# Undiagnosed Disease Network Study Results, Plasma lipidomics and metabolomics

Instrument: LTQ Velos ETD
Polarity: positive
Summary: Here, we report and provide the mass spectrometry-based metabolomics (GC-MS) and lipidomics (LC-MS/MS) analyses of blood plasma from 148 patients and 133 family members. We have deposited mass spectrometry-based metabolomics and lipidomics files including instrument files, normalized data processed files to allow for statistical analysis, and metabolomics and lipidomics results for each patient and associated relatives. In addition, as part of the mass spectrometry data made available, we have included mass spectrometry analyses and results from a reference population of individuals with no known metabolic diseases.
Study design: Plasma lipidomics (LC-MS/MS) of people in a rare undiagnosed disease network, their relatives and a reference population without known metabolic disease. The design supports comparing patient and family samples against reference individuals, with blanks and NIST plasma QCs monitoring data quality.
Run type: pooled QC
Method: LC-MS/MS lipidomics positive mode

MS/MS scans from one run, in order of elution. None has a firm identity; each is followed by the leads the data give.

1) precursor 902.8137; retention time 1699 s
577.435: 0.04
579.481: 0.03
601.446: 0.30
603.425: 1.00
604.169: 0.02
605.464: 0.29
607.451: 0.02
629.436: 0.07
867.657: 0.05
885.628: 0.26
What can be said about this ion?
Best ion formula, uncertain: C57H108NO6+. Some main peaks are unassigned, so the spectrum may be mixed.

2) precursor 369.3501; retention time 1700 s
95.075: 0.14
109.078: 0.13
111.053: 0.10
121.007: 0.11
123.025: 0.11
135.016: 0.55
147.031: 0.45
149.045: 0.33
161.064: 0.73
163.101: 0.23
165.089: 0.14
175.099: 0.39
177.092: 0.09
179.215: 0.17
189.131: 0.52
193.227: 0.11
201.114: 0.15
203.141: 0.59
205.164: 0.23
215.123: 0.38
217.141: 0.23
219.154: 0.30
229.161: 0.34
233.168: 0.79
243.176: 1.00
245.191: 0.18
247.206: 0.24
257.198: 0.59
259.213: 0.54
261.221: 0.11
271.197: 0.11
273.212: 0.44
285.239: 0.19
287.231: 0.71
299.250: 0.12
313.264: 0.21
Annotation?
Ion formula C27H45+; adduct and structure open. This scan alone may not settle the call. Some main peaks are unassigned, so the spectrum may be mixed.

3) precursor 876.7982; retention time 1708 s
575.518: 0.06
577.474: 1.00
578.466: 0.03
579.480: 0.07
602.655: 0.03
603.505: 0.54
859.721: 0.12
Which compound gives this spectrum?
Ion formula C55H106NO6+; adduct and structure open. This scan alone may not settle the call.

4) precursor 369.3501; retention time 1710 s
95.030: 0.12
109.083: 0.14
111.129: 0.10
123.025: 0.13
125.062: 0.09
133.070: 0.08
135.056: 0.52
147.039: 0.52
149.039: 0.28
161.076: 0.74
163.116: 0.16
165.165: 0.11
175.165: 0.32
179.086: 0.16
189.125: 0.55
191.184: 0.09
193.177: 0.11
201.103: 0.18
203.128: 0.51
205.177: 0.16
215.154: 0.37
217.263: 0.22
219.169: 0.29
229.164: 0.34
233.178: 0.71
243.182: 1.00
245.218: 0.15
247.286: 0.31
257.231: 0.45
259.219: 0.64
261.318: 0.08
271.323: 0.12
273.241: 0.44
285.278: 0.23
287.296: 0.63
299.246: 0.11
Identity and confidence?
Ion formula C27H45+; adduct and structure open. This scan alone may not settle the call. Some main peaks are unassigned, so the spectrum may be mixed.

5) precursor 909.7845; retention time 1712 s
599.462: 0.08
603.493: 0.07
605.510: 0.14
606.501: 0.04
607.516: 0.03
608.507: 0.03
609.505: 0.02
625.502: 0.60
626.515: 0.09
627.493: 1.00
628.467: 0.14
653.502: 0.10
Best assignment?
Likely formula C57H106O6 ([M+Na]+, ion C57H106NaO6+). Class: Glycerolipids. This scan alone may not settle the call. (p = 0.89)

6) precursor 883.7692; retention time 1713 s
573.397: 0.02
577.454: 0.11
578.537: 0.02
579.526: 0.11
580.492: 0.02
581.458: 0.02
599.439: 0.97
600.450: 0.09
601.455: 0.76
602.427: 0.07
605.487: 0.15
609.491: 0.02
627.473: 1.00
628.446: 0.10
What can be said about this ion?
Ion formula C55H104NaO6+; adduct and structure open. This scan alone may not settle the call. Some main peaks are unassigned, so the spectrum may be mixed.

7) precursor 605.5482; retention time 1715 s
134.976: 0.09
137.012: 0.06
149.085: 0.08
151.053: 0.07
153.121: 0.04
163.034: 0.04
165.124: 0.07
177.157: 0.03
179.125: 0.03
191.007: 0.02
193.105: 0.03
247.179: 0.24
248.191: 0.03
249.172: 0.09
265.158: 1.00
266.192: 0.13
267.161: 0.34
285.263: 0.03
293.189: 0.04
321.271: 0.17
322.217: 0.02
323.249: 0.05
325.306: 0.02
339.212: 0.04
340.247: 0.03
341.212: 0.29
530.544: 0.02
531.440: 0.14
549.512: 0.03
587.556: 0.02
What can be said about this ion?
Ion formula C39H73O4+; adduct and structure open. This scan alone may not settle the call.

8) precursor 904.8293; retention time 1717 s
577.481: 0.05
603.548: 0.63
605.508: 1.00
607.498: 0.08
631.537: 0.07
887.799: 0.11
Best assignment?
Best ion formula, uncertain: C57H110NO6+. This scan alone may not settle the call. Some main peaks are unassigned, so the spectrum may be mixed.

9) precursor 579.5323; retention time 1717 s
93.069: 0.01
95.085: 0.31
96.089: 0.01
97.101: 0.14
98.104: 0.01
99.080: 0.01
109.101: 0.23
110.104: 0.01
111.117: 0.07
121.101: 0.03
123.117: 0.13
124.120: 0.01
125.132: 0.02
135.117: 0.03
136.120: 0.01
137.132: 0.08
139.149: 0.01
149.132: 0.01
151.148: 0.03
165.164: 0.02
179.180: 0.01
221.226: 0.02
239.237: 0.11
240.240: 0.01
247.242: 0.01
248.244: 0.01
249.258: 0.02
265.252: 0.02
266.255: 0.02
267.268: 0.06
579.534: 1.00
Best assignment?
Best ion formula, uncertain: C37H71O4+.

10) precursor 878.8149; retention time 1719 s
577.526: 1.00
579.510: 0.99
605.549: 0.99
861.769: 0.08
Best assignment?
Ion formula C55H108NO6+; adduct and structure open. This scan alone may not settle the call.

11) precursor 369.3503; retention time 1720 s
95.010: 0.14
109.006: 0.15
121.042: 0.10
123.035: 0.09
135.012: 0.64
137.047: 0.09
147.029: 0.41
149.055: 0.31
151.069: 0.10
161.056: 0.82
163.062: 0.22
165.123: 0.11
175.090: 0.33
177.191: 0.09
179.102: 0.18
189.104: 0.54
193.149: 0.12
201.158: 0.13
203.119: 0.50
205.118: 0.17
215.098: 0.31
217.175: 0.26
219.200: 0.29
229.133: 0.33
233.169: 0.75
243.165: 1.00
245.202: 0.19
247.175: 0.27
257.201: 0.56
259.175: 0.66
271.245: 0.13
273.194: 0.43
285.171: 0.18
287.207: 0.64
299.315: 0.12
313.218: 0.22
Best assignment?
Ion formula C27H45+; adduct and structure open. This scan alone may not settle the call. Some main peaks are unassigned, so the spectrum may be mixed.

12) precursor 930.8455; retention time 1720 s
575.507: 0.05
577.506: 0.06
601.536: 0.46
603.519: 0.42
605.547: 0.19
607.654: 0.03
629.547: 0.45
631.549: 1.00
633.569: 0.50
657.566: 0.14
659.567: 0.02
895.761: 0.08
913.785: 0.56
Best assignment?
Ion formula C59H112NO6+; adduct and structure open.

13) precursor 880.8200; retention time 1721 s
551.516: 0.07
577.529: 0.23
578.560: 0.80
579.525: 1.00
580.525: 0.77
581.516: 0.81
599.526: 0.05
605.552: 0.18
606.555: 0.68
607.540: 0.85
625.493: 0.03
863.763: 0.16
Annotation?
Best ion formula, uncertain: C55H108NO6+. What was isolated is the M+2 isotope of that ion.

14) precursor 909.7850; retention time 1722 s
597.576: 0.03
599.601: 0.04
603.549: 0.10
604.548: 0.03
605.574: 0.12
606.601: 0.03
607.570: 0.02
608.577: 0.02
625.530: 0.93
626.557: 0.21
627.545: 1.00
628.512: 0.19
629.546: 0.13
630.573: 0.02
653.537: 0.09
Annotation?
Ion formula C57H106NaO6+; adduct and structure open. This scan alone may not settle the call. Some main peaks are unassigned, so the spectrum may be mixed.

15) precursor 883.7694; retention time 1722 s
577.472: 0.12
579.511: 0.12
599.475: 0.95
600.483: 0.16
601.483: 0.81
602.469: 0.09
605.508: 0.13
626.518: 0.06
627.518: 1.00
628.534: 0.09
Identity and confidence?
Best ion formula, uncertain: C55H104NaO6+. This scan alone may not settle the call.

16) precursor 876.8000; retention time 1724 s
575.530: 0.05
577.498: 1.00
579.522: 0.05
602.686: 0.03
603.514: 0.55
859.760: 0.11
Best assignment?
Best ion formula, uncertain: C55H106NO6+. Some main peaks are unassigned, so the spectrum may be mixed.
